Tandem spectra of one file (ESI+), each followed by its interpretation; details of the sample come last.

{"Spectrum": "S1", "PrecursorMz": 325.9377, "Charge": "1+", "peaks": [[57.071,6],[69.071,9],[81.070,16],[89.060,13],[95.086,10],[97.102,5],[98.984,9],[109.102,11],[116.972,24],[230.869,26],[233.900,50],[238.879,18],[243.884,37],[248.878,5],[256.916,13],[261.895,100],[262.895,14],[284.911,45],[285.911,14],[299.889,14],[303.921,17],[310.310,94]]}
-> Reads as inorganic or metal-containing ion. tR 6.6 min.

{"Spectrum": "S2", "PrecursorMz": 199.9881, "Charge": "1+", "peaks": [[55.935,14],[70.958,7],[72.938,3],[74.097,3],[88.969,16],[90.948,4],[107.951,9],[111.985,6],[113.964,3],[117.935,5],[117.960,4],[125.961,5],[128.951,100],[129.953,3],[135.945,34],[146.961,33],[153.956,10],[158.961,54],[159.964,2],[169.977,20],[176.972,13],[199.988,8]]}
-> Reads as inorganic or metal-containing ion. tR 6.6 min.

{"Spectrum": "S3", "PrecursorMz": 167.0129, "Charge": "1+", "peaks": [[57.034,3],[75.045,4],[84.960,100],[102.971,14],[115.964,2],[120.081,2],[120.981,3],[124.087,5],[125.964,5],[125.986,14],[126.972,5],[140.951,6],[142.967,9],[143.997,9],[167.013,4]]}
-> Reads as inorganic or metal-containing ion. tR 6.6 min.

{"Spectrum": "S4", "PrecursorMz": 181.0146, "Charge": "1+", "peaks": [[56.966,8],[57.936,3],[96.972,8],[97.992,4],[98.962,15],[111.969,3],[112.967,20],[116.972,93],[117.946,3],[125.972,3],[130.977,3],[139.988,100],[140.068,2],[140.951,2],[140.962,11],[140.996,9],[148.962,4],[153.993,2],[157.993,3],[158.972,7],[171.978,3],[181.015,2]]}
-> Reads as inorganic or metal-containing ion. tR 6.7 min.

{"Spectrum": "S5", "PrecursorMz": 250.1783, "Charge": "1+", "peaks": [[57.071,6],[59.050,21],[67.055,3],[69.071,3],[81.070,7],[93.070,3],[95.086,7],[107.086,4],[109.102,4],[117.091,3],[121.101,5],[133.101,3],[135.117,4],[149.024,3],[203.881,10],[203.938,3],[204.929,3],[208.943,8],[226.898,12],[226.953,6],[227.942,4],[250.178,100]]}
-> C13H25NNaO2+; most likely C13H25NO2 as [M+Na]+. No structure assigned. This ion alone may not settle the call. tR 6.7 min.
Fragment ions: 57.071: C4H9+ (loss of C9H16NNaO2); 59.050: C3H7O+ (loss of C10H18NNaO); 67.055: C5H7+ (loss of C8H18NNaO2); 69.071: C5H9+ (loss of C8H16NNaO2); 81.070: C6H9+ (loss of C7H16NNaO2); 93.070: C7H9+ (loss of C6H16NNaO2); 95.086: C7H11+ (loss of C6H14NNaO2); 107.086: C8H11+ (loss of C5H14NNaO2); 109.102: C8H13+ (loss of C5H12NNaO2); 117.091: C6H13O2+ (loss of C7H12NNa); 121.101: C9H13+ (loss of C4H12NNaO2); 133.101: C10H13+ (loss of C3H12NNaO2); 135.117: C10H15+ (loss of C3H10NNaO2); 250.178: precursor

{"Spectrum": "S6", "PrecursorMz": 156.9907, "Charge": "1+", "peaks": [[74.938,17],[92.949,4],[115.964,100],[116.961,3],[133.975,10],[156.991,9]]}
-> Reads as inorganic or metal-containing ion. tR 6.7 min.

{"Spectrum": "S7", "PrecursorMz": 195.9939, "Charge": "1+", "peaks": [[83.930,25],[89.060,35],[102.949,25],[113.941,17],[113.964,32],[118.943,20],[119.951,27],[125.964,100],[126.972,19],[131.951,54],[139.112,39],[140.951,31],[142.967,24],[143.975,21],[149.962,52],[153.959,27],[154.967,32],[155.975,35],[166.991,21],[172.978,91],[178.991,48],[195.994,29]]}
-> Reads as inorganic or metal-containing ion. tR 6.7 min.

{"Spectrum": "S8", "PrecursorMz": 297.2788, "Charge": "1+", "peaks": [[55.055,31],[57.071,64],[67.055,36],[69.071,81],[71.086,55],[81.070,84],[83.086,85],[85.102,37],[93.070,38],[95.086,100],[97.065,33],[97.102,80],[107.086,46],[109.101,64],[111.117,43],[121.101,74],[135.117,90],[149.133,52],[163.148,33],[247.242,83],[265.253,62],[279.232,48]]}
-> Tentatively the lipid FA 18:1 methyl ester (C19H36O2, [M+H]+). tR 6.7 min.
Fragment ions: 55.055: C4H7+; 57.071: C4H9+; 67.055: C5H7+; 69.071: C5H9+; 71.086: C5H11+; 81.070: C6H9+; 83.086: C6H11+; 85.102: C6H13+; 93.070: C7H9+; 95.086: C7H11+; 97.065: C6H9O+; 97.102: C7H13+; 107.086: C8H11+ (loss of C11H26O2); 109.101: C8H13+ (loss of C11H24O2); 111.117: C8H15+ (loss of C11H22O2); 121.101: C9H13+ (loss of C10H24O2); 135.117: C10H15+ (loss of C9H22O2); 149.133: C11H17+ (loss of C8H20O2); 163.148: C12H19+ (loss of C7H18O2); 247.242: C18H31+ (loss of CH6O2); 265.253: C18H33O+ (loss of CH4O)

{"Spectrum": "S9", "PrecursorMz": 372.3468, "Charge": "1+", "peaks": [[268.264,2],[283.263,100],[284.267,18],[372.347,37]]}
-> Likely 2-hexadecanoyloxyethyl-(2-hydroxyethyl)-dimethylazanium, CCCCCCCCCCCCCCCC(=O)OCC[N+](C)(C)CCO or a close isomer (C22H46NO3, [M]+). tR 6.7 min.
Possible structures for C22H46NO3 [M]+ (probability): 0.82 2-hexadecanoyloxyethyl-(2-hydroxyethyl)-dimethylazanium, CCCCCCCCCCCCCCCC(=O)OCC[N+](C)(C)CCO; 0.18 not listed
Fragment ions: 283.263: C18H35O2+ (loss of C4H11NO); 372.347: precursor

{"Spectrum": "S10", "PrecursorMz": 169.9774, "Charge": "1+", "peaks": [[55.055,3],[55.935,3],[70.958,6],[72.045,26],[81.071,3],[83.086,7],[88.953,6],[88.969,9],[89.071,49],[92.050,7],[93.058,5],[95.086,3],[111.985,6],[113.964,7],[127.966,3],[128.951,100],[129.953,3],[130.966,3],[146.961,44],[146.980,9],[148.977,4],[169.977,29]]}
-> Reads as inorganic or metal-containing ion. tR 6.7 min.

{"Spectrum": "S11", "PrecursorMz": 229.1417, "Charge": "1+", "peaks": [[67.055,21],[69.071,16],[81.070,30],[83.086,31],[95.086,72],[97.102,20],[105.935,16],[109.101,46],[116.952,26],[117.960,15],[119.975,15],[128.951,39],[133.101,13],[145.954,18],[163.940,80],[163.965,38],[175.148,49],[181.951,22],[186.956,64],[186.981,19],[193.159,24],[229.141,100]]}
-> Unknown. tR 6.7 min.

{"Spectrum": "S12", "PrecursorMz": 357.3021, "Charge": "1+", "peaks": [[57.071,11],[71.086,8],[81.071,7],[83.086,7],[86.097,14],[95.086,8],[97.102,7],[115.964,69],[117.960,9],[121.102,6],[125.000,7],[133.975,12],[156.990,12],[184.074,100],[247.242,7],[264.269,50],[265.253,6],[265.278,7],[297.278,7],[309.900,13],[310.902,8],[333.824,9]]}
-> Fragments with one fitting formula: 121.102 C9H13+, 97.102 C7H13+, 95.086 C7H11+, 86.097 C5H12N+, 83.086 C6H11+, 81.071 C6H9+, 71.086 C5H11+, 57.071 C4H9+. tR 6.7 min.

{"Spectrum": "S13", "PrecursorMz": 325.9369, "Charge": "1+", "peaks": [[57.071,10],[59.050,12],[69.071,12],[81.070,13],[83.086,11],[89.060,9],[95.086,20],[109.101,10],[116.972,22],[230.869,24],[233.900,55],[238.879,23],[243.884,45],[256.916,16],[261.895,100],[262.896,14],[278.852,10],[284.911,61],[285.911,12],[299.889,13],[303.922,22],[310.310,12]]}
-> Reads as inorganic or metal-containing ion. tR 6.7 min.

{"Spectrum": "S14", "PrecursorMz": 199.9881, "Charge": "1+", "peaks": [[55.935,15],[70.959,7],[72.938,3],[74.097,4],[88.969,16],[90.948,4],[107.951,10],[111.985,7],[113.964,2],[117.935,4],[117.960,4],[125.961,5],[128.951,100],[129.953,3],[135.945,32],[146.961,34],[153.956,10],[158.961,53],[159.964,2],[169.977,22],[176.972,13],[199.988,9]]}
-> Reads as inorganic or metal-containing ion. tR 6.7 min.

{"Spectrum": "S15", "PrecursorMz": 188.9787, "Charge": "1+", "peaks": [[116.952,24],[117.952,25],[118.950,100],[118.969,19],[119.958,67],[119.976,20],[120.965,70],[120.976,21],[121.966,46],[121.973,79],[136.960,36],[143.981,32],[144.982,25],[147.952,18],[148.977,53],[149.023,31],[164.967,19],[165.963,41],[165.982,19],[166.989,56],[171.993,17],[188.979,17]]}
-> Reads as inorganic or metal-containing ion. tR 6.7 min.

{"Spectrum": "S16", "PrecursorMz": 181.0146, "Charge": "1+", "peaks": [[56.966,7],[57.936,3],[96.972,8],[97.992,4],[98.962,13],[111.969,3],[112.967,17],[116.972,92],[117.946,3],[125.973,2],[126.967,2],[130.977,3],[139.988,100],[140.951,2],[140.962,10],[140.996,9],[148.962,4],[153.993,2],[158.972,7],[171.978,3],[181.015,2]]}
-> Reads as inorganic or metal-containing ion. tR 6.8 min.

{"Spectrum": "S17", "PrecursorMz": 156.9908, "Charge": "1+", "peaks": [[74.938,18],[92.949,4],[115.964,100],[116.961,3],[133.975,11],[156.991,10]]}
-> Reads as inorganic or metal-containing ion. tR 6.8 min.

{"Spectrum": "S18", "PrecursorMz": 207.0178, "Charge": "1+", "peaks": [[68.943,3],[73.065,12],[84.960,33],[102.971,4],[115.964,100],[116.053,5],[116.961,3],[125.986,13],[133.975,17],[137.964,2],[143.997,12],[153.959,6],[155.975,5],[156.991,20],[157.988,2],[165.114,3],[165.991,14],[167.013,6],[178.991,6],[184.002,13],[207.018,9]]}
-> Reads as inorganic or metal-containing ion. A better scan would help confirm this. tR 6.8 min.

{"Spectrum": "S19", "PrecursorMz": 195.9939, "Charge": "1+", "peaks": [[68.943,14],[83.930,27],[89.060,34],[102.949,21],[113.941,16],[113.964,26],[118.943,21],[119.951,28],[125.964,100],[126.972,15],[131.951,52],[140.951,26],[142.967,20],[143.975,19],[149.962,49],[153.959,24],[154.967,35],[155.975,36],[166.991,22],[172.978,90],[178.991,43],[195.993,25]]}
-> Reads as inorganic or metal-containing ion. tR 6.8 min.

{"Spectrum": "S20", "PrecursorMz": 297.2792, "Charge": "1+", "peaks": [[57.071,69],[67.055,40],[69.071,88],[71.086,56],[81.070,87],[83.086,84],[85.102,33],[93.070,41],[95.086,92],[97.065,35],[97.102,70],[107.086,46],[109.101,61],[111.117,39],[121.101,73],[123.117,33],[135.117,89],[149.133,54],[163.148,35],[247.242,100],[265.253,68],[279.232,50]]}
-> Tentatively the lipid FA 18:1 methyl ester (C19H36O2, [M+H]+). tR 6.8 min.
Fragment ions: 57.071: C4H9+; 67.055: C5H7+; 69.071: C5H9+; 71.086: C5H11+; 81.070: C6H9+; 83.086: C6H11+; 85.102: C6H13+; 93.070: C7H9+; 95.086: C7H11+; 97.065: C6H9O+; 97.102: C7H13+; 107.086: C8H11+ (loss of C11H26O2); 109.101: C8H13+ (loss of C11H24O2); 111.117: C8H15+ (loss of C11H22O2); 121.101: C9H13+ (loss of C10H24O2); 123.117: C9H15+ (loss of C10H22O2); 135.117: C10H15+ (loss of C9H22O2); 149.133: C11H17+ (loss of C8H20O2); 163.148: C12H19+ (loss of C7H18O2); 247.242: C18H31+ (loss of CH6O2); 265.253: C18H33O+ (loss of CH4O)

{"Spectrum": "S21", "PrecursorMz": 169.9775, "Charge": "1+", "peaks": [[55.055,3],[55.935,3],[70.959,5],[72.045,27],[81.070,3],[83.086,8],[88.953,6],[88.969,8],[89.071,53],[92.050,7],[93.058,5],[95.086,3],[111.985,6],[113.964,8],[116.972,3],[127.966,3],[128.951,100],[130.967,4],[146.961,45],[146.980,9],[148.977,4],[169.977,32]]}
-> Reads as inorganic or metal-containing ion. tR 6.8 min.

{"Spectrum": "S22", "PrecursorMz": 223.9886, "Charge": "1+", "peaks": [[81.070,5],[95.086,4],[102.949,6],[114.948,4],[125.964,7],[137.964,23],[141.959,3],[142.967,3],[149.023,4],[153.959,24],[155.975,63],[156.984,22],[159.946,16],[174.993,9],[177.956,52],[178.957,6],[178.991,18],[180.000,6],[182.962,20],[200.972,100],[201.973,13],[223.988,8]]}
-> Reads as inorganic or metal-containing ion. tR 6.8 min.

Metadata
Acquired on: Q Exactive
Run type: blank
Method: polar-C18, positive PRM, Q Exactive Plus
Data set: Massive UTEP BB Pos PRM 04192019
Repository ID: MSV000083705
